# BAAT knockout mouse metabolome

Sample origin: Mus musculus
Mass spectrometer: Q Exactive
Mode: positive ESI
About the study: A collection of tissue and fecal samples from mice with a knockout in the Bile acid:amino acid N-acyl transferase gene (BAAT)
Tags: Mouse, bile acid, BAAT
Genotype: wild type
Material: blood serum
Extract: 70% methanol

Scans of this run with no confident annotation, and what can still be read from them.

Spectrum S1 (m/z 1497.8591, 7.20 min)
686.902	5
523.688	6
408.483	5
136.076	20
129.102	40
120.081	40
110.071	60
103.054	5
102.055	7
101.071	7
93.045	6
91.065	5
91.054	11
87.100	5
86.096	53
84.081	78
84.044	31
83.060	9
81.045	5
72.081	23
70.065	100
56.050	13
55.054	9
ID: Fragments with one fitting formula: 136.076 C8H10NO+, 129.102 C6H13N2O+, 120.081 C8H10N+, 110.071 C5H8N3+, 102.055 C4H8NO2+, 101.071 C4H9N2O+, 93.045 C5H5N2+, 91.054 C7H7+, 86.096 C5H12N+, 84.081 C5H10N+, 84.044 C4H6NO+, 83.060 C4H7N2+, 81.045 C4H5N2+, 72.081 C4H10N+, 70.065 C4H8N+, 56.050 C3H6N+, 55.054 C4H7+. Possible markers: 136.076 (tyrosine immonium), 120.081 (phenylalanine immonium), 110.071 (histidine immonium).

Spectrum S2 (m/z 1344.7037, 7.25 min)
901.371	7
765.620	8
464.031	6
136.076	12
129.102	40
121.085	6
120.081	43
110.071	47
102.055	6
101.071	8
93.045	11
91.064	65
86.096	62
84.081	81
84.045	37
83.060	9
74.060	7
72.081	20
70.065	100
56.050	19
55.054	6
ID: Fragments with one fitting formula: 136.076 C8H10NO+, 129.102 C6H13N2O+, 120.081 C8H10N+, 110.071 C5H8N3+, 102.055 C4H8NO2+, 101.071 C4H9N2O+, 93.045 C5H5N2+, 86.096 C5H12N+, 84.081 C5H10N+, 84.045 C4H6NO+, 83.060 C4H7N2+, 74.060 C3H8NO+, 72.081 C4H10N+, 70.065 C4H8N+, 56.050 C3H6N+, 55.054 C4H7+. Possible markers: 120.081 (phenylalanine immonium), 110.071 (histidine immonium), 86.096 (leucine or isoleucine immonium).

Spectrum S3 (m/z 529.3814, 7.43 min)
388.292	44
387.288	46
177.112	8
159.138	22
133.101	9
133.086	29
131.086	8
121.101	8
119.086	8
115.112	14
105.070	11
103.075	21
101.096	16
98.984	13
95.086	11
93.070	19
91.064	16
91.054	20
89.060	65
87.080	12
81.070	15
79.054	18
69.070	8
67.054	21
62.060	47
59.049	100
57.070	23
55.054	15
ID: Fragments with one fitting formula: 159.138 C9H19O2+, 133.101 C10H13+, 133.086 C6H13O3+, 131.086 C10H11+, 121.101 C9H13+, 119.086 C9H11+, 115.112 C7H15O+, 105.070 C8H9+, 103.075 C5H11O2+, 101.096 C6H13O+, 95.086 C7H11+, 93.070 C7H9+, 91.054 C7H7+, 89.060 C4H9O2+, 87.080 C5H11O+, 81.070 C6H9+, 79.054 C6H7+, 69.070 C5H9+, 67.054 C5H7+, 62.060 C2H8NO+, 59.049 C3H7O+, 57.070 C4H9+, 55.054 C4H7+. Possible markers: 133.086 (polyethylene glycol unit), 91.054 (benzyl or tropylium), 89.060 (polyethylene glycol unit).

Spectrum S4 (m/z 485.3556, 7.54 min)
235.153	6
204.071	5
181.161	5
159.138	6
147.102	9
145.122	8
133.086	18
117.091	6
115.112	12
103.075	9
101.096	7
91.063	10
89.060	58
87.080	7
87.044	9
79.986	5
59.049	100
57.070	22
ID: Fragments with one fitting formula: 159.138 C9H19O2+, 147.102 C7H15O3+, 145.122 C8H17O2+, 133.086 C6H13O3+, 117.091 C6H13O2+, 115.112 C7H15O+, 103.075 C5H11O2+, 101.096 C6H13O+, 89.060 C4H9O2+, 87.080 C5H11O+, 87.044 C4H7O2+, 59.049 C3H7O+, 57.070 C4H9+. Possible markers: 133.086 (polyethylene glycol unit), 89.060 (polyethylene glycol unit).

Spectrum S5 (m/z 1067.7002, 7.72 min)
910.891	3
546.354	27
545.342	6
544.338	6
528.341	4
522.354	21
504.347	5	C33H46NO3+
485.260	5
184.073	70	C5H15NO4P+
146.982	5
144.055	3
135.181	3
125.000	26	C2H6O4P+
112.845	3
104.107	100	C5H14NO+
86.096	55	C5H12N+
76.094	2
71.073	4
60.081	13	C3H10N+
ID: A weak lead: LPC 19:2, C27H52NO7P, [2M+H]+. Another ion of the same compound would help confirm this.

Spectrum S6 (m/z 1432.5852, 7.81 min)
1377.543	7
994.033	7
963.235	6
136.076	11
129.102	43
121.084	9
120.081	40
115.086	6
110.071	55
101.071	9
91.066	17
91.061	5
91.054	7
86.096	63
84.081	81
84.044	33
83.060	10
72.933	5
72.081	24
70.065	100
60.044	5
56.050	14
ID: Fragments with one fitting formula: 136.076 C8H10NO+, 129.102 C6H13N2O+, 120.081 C8H10N+, 115.086 C5H11N2O+, 110.071 C5H8N3+, 101.071 C4H9N2O+, 91.054 C7H7+, 86.096 C5H12N+, 84.081 C5H10N+, 84.044 C4H6NO+, 83.060 C4H7N2+, 72.081 C4H10N+, 70.065 C4H8N+, 60.044 C2H6NO+, 56.050 C3H6N+. Possible markers: 120.081 (phenylalanine immonium), 110.071 (histidine immonium), 86.096 (leucine or isoleucine immonium).

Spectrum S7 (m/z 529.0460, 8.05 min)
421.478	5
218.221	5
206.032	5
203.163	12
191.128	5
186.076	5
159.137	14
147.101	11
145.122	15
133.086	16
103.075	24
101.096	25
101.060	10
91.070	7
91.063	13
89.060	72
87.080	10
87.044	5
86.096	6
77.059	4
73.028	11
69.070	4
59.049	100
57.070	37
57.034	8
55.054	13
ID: Fragments with one fitting formula: 159.137 C9H19O2+, 147.101 C7H15O3+, 145.122 C8H17O2+, 133.086 C6H13O3+, 103.075 C5H11O2+, 101.096 C6H13O+, 101.060 C5H9O2+, 89.060 C4H9O2+, 87.080 C5H11O+, 87.044 C4H7O2+, 86.096 C5H12N+, 73.028 C3H5O2+, 59.049 C3H7O+, 57.070 C4H9+, 57.034 C3H5O+, 55.054 C4H7+. Possible markers: 133.086 (polyethylene glycol unit), 89.060 (polyethylene glycol unit).

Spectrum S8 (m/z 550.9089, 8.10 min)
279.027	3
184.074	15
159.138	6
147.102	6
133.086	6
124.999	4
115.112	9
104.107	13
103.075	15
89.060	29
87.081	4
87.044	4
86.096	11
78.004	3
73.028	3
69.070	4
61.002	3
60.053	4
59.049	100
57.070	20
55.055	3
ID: Fragments with one fitting formula: 159.138 C9H19O2+, 147.102 C7H15O3+, 133.086 C6H13O3+, 115.112 C7H15O+, 104.107 C5H14NO+, 103.075 C5H11O2+, 89.060 C4H9O2+, 86.096 C5H12N+, 59.049 C3H7O+, 57.070 C4H9+. Possible markers: 89.060 (polyethylene glycol unit).

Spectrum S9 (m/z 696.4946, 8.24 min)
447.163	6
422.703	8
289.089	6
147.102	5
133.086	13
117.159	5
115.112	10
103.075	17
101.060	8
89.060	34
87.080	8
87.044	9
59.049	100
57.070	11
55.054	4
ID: Fragments with one fitting formula: 147.102 C7H15O3+, 133.086 C6H13O3+, 115.112 C7H15O+, 103.075 C5H11O2+, 101.060 C5H9O2+, 89.060 C4H9O2+, 87.080 C5H11O+, 87.044 C4H7O2+, 59.049 C3H7O+, 57.070 C4H9+. Possible markers: 89.060 (polyethylene glycol unit).

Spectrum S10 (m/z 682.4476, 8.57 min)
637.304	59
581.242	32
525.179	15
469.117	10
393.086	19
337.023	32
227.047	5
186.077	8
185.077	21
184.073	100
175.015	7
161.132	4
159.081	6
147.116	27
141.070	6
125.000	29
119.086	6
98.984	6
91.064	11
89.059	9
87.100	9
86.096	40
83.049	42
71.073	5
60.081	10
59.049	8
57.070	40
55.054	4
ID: Fragments with one fitting formula: 147.116 C11H15+, 119.086 C9H11+, 89.059 C4H9O2+, 86.096 C5H12N+, 83.049 C5H7O+, 60.081 C3H10N+, 59.049 C3H7O+, 57.070 C4H9+.

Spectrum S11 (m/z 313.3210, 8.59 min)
313.321	100	C19H41N2O+ (precursor)
295.228	2
158.190	18	C10H24N+ (C9H17NO lost)
130.159	18	C8H20N+ (C11H21NO lost)
106.112	1
91.067	3
91.062	2
91.054	1	C7H7+
85.101	7	C6H13+
71.085	20	C5H11+
66.993	1
57.070	29	C4H9+
ID: [M+H]+ of C19H40N2O; a weak lead is 1-decyl-3-octylurea, CCCCCCCCCCNC(=O)NCCCCCCCC or something close to it. Likely class: Organic carbonic acids and derivatives.
Ranked candidates for C19H40N2O [M+H]+: 1-decyl-3-octylurea, CCCCCCCCCCNC(=O)NCCCCCCCC 0.50 | something else 0.50

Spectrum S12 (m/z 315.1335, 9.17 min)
315.135	15	C17H19N2O4+ (precursor)
305.376	7
297.123	41	C17H17N2O3+ (H2O lost)
255.113	100	C15H15N2O2+ (C2H4O2 lost)
240.089	19	C14H12N2O2+•
227.118	23	C14H15N2O+ (C3H4O3 lost)
224.132	6
222.023	6
212.095	10
203.127	10
199.123	11	C13H15N2+ (C4H4O4 lost)
144.112	7
139.111	6	C9H15O+ (C8H4N2O3 lost)
91.065	27
76.992	5
ID: C17H19N2O4+; most likely C17H18N2O4 as [M+H]+. No structure assigned.
